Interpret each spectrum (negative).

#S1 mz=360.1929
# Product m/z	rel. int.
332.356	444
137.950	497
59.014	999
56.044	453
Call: Tentative composition C19H26N3O4-. This scan alone may not settle the call. Much of the strong signal is not assigned to this ion. The spectrum may be mixed. RT 4.1 min. Energy setting: 30.

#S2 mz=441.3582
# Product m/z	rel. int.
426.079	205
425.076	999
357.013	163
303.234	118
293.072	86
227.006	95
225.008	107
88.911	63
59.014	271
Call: Tentative composition C26H49O5-. Another ion of the same compound would help confirm this. Much of the strong signal is not assigned to this ion. The spectrum may be mixed. RT 4.0 min. Energy setting: 30.

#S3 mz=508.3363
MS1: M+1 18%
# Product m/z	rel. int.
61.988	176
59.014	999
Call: Tentative composition C29H47O7-. The selected precursor is its M+1 isotope peak. RT 4.4 min. Energy setting: 30.

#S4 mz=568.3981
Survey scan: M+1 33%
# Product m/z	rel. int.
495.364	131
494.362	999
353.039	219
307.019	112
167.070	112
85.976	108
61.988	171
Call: Tentative composition C28H59NO8P-. RT 4.4 min. Energy setting: 30.
Fragment ions: m/z 167.070 C9H11O3- | m/z 494.362 C25H53NO6P- loss of C3H6O2

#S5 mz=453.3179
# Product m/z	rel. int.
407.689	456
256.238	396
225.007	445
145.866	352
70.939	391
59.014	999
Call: Tentative composition C22H47NO6P-. The selected precursor is its M+1 isotope peak. The spectrum may be mixed. RT 4.1 min. Energy setting: 30.

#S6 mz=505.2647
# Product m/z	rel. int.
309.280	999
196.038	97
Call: Tentative composition C24H41O11-. Another ion of the same compound would help confirm this. The spectrum may be mixed. RT 4.2 min. Energy setting: 30.
Fragment ions: m/z 309.280 C20H37O2-

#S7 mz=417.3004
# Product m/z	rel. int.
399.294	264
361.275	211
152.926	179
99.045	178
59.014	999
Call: C26H41O4-; most likely C26H42O4 as [M-H]-. No structure assigned. The spectrum may be mixed. RT 4.1 min. Energy setting: 30.
Fragment ions: m/z 59.014 C2H3O2- | m/z 99.045 C5H7O2- | m/z 361.275 C23H37O3- loss of C3H4O
Possible structures for C26H42O4 [M-H]- (probability): 26% Maxacalcitol, C=C1C(=CC=C2CCCC3(C)C2CCC3C(C)OCCC(C)(C)O)CC(O)CC1O | 74% not listed

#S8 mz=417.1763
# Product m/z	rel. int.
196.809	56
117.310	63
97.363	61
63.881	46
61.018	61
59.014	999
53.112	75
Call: Ion formula C19H29O10-; adduct and structure open. The spectrum may be mixed. RT 4.4 min. Energy setting: 30.
Fragment ions: m/z 59.014 C2H3O2-

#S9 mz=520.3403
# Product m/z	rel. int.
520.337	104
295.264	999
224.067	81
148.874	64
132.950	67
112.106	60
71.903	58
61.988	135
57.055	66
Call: Ranked ion formulas (unconfirmed): C26H51NO7P- 0.67. The spectrum may be mixed. RT 3.9 min. Energy setting: 30.

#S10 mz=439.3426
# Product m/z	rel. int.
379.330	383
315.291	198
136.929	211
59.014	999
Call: Tentative composition C26H47O5-. The spectrum may be mixed. RT 3.8 min. Energy setting: 30.
Fragment ions: m/z 59.014 C2H3O2- | m/z 315.291 C19H39O3-

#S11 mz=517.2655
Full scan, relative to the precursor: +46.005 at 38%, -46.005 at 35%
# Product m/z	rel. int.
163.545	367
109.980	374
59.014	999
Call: Tentative composition C25H41O11-. Another ion of the same compound would help confirm this. RT 4.2 min. Energy setting: 30.
Fragment ions: m/z 59.014 C2H3O2-

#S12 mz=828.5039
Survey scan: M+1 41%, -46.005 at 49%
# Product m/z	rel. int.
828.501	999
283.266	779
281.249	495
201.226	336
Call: Tentative composition C43H75NO12P-. This scan alone may not settle the call. RT 4.4 min. Energy setting: 30.

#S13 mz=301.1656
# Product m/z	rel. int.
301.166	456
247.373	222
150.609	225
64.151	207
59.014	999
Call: Ion formula C15H25O6-; adduct and structure open. This scan alone may not settle the call. The spectrum may be mixed. RT 4.5 min. Energy setting: 30.
Fragment ions: m/z 59.014 C2H3O2- | m/z 301.166 precursor

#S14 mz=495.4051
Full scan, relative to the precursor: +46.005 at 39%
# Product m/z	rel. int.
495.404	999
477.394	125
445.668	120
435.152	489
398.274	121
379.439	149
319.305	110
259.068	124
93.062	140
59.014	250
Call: Precursor loses H2O to 477.394. RT 4.1 min. Energy setting: 30.

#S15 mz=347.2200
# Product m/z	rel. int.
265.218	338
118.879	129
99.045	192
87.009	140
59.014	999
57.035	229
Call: Tentative composition C19H32NaO4-. Another ion of the same compound would help confirm this. The spectrum may be mixed. RT 3.9 min. Energy setting: 30.
Fragment ions: m/z 57.035 C3H5O- | m/z 59.014 C2H3O2- | m/z 87.009 C3H3O3- | m/z 99.045 C5H7O2- | m/z 265.218 C17H29O2- loss of C2H3NaO2

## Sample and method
Organism: Caenorhabditis elegans
Acquired on: Thermo Orbitrap ID-X Tribrid
Preparation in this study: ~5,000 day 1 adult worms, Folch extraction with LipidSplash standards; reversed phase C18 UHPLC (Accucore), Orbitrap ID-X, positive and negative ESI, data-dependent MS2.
Genotype: wild type
Medium: NGM plates with OP50, 51 mM NaCl
Method: negative mode lipidomics, C18
Material: whole worms (day 1 adults)
Time: day 1 adult
Study: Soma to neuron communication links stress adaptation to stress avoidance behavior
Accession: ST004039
